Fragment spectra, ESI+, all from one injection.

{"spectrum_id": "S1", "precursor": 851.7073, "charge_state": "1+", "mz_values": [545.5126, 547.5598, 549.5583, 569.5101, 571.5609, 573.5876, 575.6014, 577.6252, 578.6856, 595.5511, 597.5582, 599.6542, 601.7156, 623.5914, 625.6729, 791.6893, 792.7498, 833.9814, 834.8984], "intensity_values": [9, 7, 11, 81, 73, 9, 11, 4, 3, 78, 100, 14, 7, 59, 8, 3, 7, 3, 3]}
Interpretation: Composition C53H96NaO6+; not identified further. This scan alone may not settle the call. It comes off at 4193 s.

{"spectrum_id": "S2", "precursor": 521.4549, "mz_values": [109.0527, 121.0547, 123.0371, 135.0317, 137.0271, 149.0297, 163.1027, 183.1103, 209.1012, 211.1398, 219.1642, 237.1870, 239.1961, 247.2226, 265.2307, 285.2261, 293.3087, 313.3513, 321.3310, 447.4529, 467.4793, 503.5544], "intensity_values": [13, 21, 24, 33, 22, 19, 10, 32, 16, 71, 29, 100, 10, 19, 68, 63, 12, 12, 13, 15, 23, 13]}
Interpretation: Composition C33H61O4+; not identified further. This scan alone may not settle the call. Much of the strong signal is not assigned to this ion. It comes off at 4179 s.

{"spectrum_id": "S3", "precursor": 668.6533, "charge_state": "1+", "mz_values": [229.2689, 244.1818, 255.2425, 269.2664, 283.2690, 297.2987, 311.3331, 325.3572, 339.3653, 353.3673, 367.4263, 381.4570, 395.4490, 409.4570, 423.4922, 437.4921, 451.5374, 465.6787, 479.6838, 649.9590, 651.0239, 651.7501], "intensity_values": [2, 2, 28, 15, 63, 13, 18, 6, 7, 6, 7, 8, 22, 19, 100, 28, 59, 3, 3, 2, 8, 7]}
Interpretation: Ion formula probably C42H86NO4+. Much of the strong signal is not assigned to this ion. It comes off at 4206 s.

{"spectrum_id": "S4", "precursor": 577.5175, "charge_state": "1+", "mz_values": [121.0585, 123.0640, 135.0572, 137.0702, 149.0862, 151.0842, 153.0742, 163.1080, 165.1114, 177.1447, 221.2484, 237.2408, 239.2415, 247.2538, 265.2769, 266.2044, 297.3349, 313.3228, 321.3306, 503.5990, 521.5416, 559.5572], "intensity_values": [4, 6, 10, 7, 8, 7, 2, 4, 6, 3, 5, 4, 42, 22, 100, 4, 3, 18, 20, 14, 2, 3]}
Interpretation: Composition C37H69O4+; not identified further. This scan alone may not settle the call. Much of the strong signal is not assigned to this ion. It comes off at 4222 s.

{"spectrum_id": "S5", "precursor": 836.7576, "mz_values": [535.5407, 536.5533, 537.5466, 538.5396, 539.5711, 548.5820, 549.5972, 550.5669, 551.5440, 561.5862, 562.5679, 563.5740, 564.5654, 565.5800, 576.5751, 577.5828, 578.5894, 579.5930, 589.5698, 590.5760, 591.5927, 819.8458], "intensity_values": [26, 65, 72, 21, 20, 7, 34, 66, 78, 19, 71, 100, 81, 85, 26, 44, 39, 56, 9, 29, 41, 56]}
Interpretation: Ion formula probably C52H100NO6+. The selected precursor is its M+2 isotope peak. Estimated probability 0.54. It comes off at 4212 s.

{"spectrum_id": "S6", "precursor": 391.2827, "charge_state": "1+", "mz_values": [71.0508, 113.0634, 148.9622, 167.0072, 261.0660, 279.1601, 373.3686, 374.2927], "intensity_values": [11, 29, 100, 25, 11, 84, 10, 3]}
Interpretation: Likely formula C24H38O4 ([M+H]+, ion C24H39O4+). Much of the strong signal is not assigned to this ion. It comes off at 4220 s.

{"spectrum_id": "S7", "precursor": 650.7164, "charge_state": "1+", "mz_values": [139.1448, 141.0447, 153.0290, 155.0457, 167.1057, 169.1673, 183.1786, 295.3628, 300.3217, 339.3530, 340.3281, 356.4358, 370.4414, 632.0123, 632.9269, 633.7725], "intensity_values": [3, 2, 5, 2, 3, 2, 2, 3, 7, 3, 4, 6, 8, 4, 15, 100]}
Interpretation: Likely inorganic or metal-containing ion. This scan alone may not settle the call. Estimated probability 0.78. It comes off at 4216 s.

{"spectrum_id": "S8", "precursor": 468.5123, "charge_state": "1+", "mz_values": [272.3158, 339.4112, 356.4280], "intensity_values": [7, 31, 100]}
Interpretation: Composition C31H66NO+; not identified further. This scan alone may not settle the call. It comes off at 4205 s.

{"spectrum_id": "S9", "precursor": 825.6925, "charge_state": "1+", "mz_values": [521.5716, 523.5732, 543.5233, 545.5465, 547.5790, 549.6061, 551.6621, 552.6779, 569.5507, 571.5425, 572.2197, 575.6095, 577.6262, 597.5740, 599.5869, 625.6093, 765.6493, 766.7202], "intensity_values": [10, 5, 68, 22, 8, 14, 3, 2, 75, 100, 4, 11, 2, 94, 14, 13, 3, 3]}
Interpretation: Ion formula probably C51H94NaO6+. This scan alone may not settle the call. It comes off at 4184 s.

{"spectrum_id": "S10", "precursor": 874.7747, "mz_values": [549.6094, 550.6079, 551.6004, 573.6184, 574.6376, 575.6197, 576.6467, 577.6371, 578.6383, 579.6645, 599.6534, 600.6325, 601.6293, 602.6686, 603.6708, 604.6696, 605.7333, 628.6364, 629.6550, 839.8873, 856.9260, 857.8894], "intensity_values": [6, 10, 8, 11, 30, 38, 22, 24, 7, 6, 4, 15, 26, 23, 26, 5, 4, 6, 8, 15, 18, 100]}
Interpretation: Ion formula probably C55H102NO6+. The selected precursor is its M+2 isotope peak. It comes off at 4198 s.

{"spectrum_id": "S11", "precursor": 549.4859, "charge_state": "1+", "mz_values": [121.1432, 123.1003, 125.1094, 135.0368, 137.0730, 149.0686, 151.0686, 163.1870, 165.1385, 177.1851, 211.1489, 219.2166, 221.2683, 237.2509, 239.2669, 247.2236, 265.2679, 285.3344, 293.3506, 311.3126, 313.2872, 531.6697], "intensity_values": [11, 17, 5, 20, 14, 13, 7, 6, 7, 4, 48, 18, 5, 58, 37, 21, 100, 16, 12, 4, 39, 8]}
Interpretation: Composition C35H65O4+; not identified further. This scan alone may not settle the call. It comes off at 4177 s.

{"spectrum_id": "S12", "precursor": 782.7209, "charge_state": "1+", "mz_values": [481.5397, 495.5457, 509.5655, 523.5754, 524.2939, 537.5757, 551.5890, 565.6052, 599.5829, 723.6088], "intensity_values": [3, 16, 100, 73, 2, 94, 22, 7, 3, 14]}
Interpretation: Ion formula probably C48H96NO6+. This scan alone may not settle the call. It comes off at 4194 s.

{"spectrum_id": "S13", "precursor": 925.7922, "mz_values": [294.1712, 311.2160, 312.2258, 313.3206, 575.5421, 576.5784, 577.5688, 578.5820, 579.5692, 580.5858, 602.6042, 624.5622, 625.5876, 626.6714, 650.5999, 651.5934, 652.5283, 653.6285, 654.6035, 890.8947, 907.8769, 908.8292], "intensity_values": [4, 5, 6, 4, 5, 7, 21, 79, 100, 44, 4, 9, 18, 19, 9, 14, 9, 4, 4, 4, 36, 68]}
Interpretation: Ion formula probably C58H105N2O6+. This ion alone may not settle the call. It comes off at 4211 s.

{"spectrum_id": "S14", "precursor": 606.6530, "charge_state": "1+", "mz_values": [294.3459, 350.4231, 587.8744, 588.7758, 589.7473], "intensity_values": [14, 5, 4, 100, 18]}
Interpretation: Likely inorganic or metal-containing ion. This scan alone may not settle the call. Estimated probability 0.78. It comes off at 4215 s.

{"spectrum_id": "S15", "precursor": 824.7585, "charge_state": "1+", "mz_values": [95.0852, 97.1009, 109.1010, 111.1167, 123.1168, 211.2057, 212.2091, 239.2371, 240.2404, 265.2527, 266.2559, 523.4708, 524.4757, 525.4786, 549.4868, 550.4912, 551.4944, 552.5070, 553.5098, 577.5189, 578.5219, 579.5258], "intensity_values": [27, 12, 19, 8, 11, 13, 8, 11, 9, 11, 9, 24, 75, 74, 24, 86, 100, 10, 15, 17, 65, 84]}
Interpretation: Ion formula probably C51H100NO6+. The selected precursor is its M+2 isotope peak. It comes off at 4220 s.

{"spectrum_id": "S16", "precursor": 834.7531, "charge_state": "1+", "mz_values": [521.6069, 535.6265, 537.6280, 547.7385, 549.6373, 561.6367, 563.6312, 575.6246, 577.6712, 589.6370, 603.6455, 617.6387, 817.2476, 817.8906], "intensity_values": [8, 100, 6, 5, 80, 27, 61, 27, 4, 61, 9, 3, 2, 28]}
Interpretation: Composition C52H100NO6+; not identified further. This scan alone may not settle the call. It comes off at 4199 s.

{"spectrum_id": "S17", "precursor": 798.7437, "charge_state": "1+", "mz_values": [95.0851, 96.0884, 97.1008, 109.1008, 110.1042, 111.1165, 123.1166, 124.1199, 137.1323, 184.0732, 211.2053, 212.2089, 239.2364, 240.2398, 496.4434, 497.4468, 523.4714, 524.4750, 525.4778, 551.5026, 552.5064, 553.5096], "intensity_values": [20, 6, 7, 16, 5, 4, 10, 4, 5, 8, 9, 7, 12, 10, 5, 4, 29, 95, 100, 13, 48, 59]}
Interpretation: By mass alone: 137.1323 C10H17+, 123.1166 C9H15+, 109.1008 C8H13+, 97.1008 C7H13+, 95.0851 C7H11+. It comes off at 4222 s.

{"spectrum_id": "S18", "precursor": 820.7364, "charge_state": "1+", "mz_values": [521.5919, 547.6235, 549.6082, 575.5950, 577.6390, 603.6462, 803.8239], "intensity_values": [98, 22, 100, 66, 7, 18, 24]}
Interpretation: Ion formula probably C51H98NO6+. It comes off at 4176 s.

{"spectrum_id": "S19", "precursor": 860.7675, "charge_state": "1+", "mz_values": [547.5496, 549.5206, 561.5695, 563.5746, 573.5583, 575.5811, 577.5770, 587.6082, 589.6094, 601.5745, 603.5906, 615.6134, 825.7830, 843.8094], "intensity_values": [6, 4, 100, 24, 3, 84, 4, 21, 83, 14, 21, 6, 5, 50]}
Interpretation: Ion formula probably C54H102NO6+. It comes off at 4209 s.

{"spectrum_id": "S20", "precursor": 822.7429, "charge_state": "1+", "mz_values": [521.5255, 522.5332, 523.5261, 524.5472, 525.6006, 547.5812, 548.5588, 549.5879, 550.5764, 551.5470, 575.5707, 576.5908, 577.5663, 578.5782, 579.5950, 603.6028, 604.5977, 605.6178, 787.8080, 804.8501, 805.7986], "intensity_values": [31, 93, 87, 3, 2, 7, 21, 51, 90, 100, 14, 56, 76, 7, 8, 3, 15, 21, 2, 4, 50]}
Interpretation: Ion formula probably C51H98NO6+. The selected precursor is its M+2 isotope peak. It comes off at 4176 s.

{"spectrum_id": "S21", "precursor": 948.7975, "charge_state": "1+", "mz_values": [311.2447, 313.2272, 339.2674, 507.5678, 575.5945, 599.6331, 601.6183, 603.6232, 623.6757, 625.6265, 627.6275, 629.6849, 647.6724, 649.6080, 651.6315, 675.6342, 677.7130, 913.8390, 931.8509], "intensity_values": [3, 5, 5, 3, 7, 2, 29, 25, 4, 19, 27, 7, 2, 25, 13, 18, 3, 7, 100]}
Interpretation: Ion formula probably C61H106NO6+. This scan alone may not settle the call. It comes off at 4200 s.

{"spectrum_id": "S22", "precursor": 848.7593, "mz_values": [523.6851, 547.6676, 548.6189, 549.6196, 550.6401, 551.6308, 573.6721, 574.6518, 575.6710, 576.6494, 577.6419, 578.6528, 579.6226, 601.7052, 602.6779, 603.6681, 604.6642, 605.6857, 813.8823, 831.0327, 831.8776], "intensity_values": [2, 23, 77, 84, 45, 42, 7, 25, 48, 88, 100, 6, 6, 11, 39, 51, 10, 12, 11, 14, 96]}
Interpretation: Ion formula probably C53H100NO6+. The selected precursor is its M+2 isotope peak. It comes off at 4186 s.

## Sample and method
Species: Homo sapiens
Acquired on: LTQ Orbitrap Velos
Study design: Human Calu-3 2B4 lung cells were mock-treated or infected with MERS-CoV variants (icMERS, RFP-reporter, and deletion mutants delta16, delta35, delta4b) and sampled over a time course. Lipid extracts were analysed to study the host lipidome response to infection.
Time: 12 hours
Method: lipidomics, positive mode
Material: Calu-3 2B4 cells
Treatment: MERS-CoV delta4b mutant infection
Title: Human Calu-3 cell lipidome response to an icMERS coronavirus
